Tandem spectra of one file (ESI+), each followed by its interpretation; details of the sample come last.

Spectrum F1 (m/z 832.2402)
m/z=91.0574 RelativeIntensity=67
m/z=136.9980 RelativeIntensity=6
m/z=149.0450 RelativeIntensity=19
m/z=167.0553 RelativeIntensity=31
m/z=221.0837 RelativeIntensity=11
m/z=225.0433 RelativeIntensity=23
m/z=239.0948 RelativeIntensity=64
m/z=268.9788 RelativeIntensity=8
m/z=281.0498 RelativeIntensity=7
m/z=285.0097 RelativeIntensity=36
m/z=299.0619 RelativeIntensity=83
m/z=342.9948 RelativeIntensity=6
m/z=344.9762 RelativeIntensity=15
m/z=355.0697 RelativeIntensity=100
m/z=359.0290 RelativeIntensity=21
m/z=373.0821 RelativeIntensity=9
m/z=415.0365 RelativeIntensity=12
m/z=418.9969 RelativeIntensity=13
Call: Likely siloxane background ion. Confidence 0.95. Retention time: 761 s.

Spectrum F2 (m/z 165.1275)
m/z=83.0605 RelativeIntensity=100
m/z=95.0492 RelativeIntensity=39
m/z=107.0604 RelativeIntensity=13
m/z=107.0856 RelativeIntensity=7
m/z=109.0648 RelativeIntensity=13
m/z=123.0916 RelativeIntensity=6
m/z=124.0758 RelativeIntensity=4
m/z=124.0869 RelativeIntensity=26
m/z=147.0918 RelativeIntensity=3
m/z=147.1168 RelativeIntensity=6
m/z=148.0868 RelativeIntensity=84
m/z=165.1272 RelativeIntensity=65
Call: Best ion formula, uncertain: C11H17O+. This spectrum alone may not be enough to confirm it. Retention time: 753 s.

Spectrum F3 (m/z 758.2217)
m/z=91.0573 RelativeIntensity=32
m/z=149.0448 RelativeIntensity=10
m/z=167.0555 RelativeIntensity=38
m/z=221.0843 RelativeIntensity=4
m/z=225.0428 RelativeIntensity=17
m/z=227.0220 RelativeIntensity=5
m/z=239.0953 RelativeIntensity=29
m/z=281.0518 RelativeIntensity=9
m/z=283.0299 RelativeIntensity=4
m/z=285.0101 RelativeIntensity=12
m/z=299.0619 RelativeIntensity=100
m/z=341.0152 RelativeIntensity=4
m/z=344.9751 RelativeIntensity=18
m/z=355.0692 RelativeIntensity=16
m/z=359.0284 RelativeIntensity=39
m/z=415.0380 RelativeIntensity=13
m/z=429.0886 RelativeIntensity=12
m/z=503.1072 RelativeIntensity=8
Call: Likely siloxane background ion. Confidence 0.95. Retention time: 761 s.

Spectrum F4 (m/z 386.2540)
m/z=87.0441 RelativeIntensity=38 id=C4H7O2+
m/z=89.0597 RelativeIntensity=6 id=C4H9O2+ (*CCOCCO)
m/z=121.0647 RelativeIntensity=22 id=C8H9O+
m/z=133.0860 RelativeIntensity=5 id=C6H13O3+ (*CCOCCOCCO)
m/z=163.0749 RelativeIntensity=11 id=C10H11O2+
m/z=177.1274 RelativeIntensity=48 id=C12H17O+ (*Cc1cc(C)c(O)c(C(C)(C)C)c1)
m/z=207.1016 RelativeIntensity=100 id=C12H15O3+
m/z=263.1642 RelativeIntensity=18
m/z=313.1649 RelativeIntensity=20 id=C16H25O6+ (*c1cc(CCC(=O)OCCOCCOCCO)cc(C)c1O)
m/z=325.3288 RelativeIntensity=5
Call: [M+NH4]+ of C20H32O6, probably Cc1cc(CCC(=O)OCCOCCOCCO)cc(C(C)(C)C)c1O. Class: Benzene and substituted derivatives. Confidence 0.80. Retention time: 764 s.
Chance of each structure for C20H32O6 [M+NH4]+: Cc1cc(CCC(=O)OCCOCCOCCO)cc(C(C)(C)C)c1O, p=80%; other, p=20%

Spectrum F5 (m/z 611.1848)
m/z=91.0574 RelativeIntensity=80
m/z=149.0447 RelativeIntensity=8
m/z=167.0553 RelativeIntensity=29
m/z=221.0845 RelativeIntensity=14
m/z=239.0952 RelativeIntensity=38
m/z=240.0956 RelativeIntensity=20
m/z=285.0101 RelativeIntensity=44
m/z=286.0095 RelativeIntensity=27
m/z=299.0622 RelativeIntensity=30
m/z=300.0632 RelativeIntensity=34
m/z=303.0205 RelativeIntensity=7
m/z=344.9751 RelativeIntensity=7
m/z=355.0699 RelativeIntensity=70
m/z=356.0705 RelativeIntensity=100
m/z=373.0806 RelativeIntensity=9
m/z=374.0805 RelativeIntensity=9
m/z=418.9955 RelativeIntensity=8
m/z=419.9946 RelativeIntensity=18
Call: Likely siloxane background ion. Confidence 0.95. Retention time: 762 s.

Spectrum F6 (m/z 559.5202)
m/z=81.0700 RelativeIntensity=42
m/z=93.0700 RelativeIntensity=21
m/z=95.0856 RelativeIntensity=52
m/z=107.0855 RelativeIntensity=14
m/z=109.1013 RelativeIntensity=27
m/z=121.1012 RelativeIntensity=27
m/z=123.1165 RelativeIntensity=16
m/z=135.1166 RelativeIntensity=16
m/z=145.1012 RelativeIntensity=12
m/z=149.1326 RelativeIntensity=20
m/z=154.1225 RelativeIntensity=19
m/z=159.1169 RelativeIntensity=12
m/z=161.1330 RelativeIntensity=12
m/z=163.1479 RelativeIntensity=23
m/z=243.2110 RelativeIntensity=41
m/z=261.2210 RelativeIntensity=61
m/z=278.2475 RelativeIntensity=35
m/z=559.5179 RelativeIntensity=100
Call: Candidate ion formulas, none certain: C36H67N2O2+ 0.64. If right, neutral C36H66N2O2, [M+H]+. Under C36H67N2O2+: fragment formulas: 278.2475 C18H32NO+, 261.2210 C18H29O+, 243.2110 C18H27+, 163.1479 C12H19+, 161.1330 C12H17+, 159.1169 C12H15+, 154.1225 C9H16NO+, 149.1326 C11H17+, 145.1012 C11H13+, 135.1166 C10H15+, 123.1165 C9H15+, 121.1012 C9H13+, 109.1013 C8H13+, 107.0855 C8H11+, 95.0856 C7H11+, 93.0700 C7H9+, 81.0700 C6H9+. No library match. Retention time: 783 s.

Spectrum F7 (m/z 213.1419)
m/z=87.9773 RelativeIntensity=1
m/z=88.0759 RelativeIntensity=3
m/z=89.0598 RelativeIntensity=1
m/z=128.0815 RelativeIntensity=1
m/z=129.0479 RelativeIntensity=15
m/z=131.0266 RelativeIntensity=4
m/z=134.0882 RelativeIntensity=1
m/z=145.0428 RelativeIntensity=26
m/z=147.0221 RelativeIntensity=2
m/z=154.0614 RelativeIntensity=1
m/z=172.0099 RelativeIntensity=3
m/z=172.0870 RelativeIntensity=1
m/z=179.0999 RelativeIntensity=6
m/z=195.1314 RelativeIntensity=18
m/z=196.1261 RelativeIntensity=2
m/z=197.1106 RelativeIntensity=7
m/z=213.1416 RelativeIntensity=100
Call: Precursor loses H2O to 195.1314. Formula: undetermined. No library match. Retention time: 768 s.

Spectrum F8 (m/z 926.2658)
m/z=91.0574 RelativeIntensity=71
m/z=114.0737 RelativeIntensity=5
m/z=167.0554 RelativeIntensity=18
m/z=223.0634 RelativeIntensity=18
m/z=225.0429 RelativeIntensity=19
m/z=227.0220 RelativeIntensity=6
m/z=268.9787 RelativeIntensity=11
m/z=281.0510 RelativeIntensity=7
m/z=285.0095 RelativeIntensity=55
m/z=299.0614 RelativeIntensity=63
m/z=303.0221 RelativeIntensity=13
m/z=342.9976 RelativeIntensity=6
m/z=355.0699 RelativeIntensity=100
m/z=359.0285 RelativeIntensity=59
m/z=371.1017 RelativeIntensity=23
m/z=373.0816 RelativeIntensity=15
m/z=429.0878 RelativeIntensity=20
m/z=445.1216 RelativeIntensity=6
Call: Likely siloxane background ion. Confidence 0.95. Retention time: 744 s.

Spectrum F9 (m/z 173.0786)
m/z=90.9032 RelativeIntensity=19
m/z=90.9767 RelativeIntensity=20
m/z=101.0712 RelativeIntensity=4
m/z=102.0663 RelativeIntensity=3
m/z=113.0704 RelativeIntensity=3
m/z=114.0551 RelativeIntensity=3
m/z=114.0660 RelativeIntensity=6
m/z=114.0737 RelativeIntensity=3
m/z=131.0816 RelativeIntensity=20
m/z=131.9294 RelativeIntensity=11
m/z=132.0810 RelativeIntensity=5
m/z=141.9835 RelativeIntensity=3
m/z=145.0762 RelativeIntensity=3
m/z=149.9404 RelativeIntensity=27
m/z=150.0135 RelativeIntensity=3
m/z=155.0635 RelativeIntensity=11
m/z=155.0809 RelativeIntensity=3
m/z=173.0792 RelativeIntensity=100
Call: Small ions: 131.0816 C5H11N2O2+, 114.0660 C4H8N3O+, 114.0551 C5H8NO2+, 102.0663 C3H8N3O+, 101.0712 C4H9N2O+. Formula: undetermined. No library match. Retention time: 784 s.

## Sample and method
Instrument: Q Exactive
Study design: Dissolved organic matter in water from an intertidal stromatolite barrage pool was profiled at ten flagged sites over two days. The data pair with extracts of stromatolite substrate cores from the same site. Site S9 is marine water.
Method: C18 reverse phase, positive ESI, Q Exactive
Run type: blank
Data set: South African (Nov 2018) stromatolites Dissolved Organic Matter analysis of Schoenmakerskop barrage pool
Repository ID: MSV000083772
